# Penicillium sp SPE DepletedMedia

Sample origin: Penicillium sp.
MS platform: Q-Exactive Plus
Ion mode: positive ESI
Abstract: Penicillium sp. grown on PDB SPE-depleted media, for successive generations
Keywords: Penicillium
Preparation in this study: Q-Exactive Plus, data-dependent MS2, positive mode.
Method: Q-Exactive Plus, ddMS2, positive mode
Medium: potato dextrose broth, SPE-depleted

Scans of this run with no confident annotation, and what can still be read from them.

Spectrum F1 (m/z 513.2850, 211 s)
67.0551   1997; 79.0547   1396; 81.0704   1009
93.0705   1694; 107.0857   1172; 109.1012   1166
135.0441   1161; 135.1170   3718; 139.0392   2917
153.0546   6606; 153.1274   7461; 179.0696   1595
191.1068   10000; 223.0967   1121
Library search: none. No confident formula. Fragments with one fitting formula: 139.0392 C7H7O3+, 135.1170 C10H15+, 109.1012 C8H13+, 107.0857 C8H11+, 93.0705 C7H9+, 81.0704 C6H9+, 79.0547 C6H7+.

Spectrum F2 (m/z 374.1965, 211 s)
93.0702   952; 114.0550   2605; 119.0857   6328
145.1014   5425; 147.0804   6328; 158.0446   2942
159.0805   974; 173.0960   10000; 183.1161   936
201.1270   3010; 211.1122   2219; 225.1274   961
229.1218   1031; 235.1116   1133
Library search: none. No confident formula. Fragments with one fitting formula: 145.1014 C11H13+, 119.0857 C9H11+, 114.0550 C5H8NO2+, 93.0702 C7H9+.

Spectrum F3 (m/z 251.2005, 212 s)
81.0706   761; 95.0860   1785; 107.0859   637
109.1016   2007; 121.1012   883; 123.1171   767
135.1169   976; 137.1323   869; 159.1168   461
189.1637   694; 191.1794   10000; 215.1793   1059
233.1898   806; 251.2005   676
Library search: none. No confident formula. Fragments with one fitting formula: 135.1169 C10H15+, 123.1171 C9H15+, 121.1012 C9H13+, 109.1016 C8H13+, 107.0859 C8H11+, 95.0860 C7H11+, 81.0706 C6H9+.

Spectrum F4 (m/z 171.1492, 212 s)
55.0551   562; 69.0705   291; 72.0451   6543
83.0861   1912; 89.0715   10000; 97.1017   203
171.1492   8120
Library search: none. No confident formula. Fragments with one fitting formula: 89.0715 C3H9N2O+, 83.0861 C6H11+, 72.0451 C3H6NO+.

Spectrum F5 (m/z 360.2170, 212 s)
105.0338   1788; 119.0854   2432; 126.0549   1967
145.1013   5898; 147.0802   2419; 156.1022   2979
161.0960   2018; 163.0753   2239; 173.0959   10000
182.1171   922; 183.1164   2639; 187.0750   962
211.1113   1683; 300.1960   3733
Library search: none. No confident formula. Fragments with one fitting formula: 156.1022 C8H14NO2+, 145.1013 C11H13+, 119.0854 C9H11+.

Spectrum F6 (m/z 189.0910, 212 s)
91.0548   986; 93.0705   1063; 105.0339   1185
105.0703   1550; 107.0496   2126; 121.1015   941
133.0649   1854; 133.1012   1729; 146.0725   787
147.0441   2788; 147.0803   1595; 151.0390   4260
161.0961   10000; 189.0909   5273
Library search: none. No confident formula. Fragments with one fitting formula: 133.1012 C10H13+, 133.0649 C9H9O+, 107.0496 C7H7O+, 105.0703 C8H9+, 93.0705 C7H9+, 91.0548 C7H7+.

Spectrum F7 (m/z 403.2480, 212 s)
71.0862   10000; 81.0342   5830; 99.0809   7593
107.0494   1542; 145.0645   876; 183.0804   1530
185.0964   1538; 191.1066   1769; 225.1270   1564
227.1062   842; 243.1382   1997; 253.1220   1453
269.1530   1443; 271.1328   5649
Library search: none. No confident formula. Fragments with one fitting formula: 107.0494 C7H7O+, 99.0809 C6H11O+, 81.0342 C5H5O+, 71.0862 C5H11+.

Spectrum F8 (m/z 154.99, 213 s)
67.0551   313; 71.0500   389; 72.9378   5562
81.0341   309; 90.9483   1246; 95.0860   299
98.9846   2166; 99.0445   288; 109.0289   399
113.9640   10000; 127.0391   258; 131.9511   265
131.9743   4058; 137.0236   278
Reads as inorganic or metal-containing ion. Estimated probability 0.80.

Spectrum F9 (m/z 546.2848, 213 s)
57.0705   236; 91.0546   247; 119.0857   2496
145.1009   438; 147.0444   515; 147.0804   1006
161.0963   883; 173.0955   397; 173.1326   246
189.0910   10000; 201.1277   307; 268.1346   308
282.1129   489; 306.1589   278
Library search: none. No confident formula. Fragments with one fitting formula: 161.0963 C11H13O+, 119.0857 C9H11+.

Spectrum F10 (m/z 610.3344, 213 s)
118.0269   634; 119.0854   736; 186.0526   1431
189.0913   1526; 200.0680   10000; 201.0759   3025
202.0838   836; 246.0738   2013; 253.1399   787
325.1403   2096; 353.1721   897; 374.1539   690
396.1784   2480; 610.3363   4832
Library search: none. No confident formula.

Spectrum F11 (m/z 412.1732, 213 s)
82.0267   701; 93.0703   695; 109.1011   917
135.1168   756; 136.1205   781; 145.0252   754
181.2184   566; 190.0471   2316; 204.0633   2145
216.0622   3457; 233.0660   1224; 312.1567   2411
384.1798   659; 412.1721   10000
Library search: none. No confident formula. Fragments with one fitting formula: 135.1168 C10H15+, 109.1011 C8H13+, 93.0703 C7H9+.

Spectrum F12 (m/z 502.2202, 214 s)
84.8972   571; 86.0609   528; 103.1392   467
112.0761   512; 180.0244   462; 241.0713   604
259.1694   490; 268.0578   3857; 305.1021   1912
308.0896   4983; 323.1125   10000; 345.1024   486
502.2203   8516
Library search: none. No confident formula. Fragments with one fitting formula: 112.0761 C6H10NO+, 86.0609 C4H8NO+.

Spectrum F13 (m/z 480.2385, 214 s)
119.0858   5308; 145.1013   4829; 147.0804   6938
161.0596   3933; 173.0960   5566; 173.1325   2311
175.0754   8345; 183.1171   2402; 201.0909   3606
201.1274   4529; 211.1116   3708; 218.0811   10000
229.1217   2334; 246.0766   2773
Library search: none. No confident formula. Fragments with one fitting formula: 145.1013 C11H13+, 119.0858 C9H11+.

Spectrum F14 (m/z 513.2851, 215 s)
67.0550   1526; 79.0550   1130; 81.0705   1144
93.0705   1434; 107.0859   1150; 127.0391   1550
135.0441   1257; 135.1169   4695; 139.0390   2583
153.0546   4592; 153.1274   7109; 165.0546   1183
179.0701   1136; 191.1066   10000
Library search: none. No confident formula. Fragments with one fitting formula: 135.1169 C10H15+, 127.0391 C6H7O3+, 107.0859 C8H11+, 93.0705 C7H9+, 81.0705 C6H9+, 79.0550 C6H7+, 67.0550 C5H7+.

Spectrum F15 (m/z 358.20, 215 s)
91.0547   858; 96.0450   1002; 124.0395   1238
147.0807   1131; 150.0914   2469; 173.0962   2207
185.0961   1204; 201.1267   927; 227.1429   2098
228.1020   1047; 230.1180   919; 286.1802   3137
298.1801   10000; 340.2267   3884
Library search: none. No confident formula. Fragments with one fitting formula: 150.0914 C9H12NO+, 124.0395 C6H6NO2+, 96.0450 C5H6NO+, 91.0547 C7H7+.
